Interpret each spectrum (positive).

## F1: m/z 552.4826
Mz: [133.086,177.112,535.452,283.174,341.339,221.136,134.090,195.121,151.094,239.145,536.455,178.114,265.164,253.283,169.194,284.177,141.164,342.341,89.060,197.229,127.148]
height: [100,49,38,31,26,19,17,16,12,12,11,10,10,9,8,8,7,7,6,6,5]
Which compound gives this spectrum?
Tentatively CCCCCCCCCCCCCCCCCCOCCOCCOCCOCCOCCOCCO or a related isomer (C30H62O7, [M+NH4]+). Confidence 0.51. tR 11.4 min.
Annotated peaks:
- m/z 127.148 C9H19+
- m/z 141.164 C10H21+
- m/z 169.194 C12H25+
- m/z 195.121 C8H19O5+
- m/z 197.229 C14H29+
- m/z 265.164 C12H25O6+
- m/z 283.174 C12H27O7+
- m/z 535.452 C30H63O7+ (NH3 lost)
Possible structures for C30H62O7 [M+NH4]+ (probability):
- CCCCCCCCCCCCCCCCCCOCCOCCOCCOCCOCCOCCO 41%
- other 59%

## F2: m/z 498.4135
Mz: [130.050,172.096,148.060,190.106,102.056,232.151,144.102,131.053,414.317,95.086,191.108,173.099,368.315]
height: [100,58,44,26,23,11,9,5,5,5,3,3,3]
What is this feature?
C29H56NO5+; most likely C29H55NO5 as [M+H]+. No structure assigned. Likely class: Carboxylic acids and derivatives. Confidence 0.72. tR 11.7 min.
Annotated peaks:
- m/z 95.086 C7H11+
- m/z 102.056 C4H8NO2+
- m/z 130.050 C5H8NO3+
- m/z 144.102 C7H14NO2+
- m/z 148.060 C5H10NO4+
- m/z 172.096 C8H14NO3+
- m/z 190.106 C8H16NO4+
- m/z 414.317 C23H44NO5+ (C6H12 lost)

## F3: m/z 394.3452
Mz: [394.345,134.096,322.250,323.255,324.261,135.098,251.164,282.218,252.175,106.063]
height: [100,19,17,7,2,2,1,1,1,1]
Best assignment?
[M+H]+ of C28H43N; best candidate, uncertain: DODPA, CC(C)(C)CC(C)(C)c1ccc(Nc2ccc(C(C)(C)CC(C)(C)C)cc2)cc1. Confidence 0.70. tR 12.0 min.
Annotated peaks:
- m/z 134.096 C9H12N+
- m/z 252.175 C18H22N+
- m/z 322.250 C23H32N+ (C5H12 lost)
- m/z 394.345 C28H44N+ precursor
Possible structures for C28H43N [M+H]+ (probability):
- DODPA, CC(C)(C)CC(C)(C)c1ccc(Nc2ccc(C(C)(C)CC(C)(C)C)cc2)cc1 70%
- CCCCCC(C)(C)c1ccc(Nc2ccc(C(C)(C)CCCCC)cc2)cc1 12%
- CCC(C)(C)C(C)(C)c1ccc(Nc2ccc(C(C)(C)C(C)(C)CC)cc2)cc1 4%
- other 14%

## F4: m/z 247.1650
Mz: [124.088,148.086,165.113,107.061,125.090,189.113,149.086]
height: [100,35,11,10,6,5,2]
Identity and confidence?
Ion formula probably C12H19N6+. Confidence 0.74. tR 14.3 min.
Annotated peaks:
- m/z 107.061 C6H7N2+
- m/z 124.088 C6H10N3+
- m/z 148.086 C8H10N3+ (C4H9N3 lost)
- m/z 165.113 C8H13N4+ (C4H6N2 lost)
- m/z 189.113 C10H13N4+ (C2H6N2 lost)

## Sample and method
Source given for the study: Homo sapiens
Acquired on: maXis
Sample metadata: health: asthma; material: child mattress dust
Study: Mattress Dust
Accession: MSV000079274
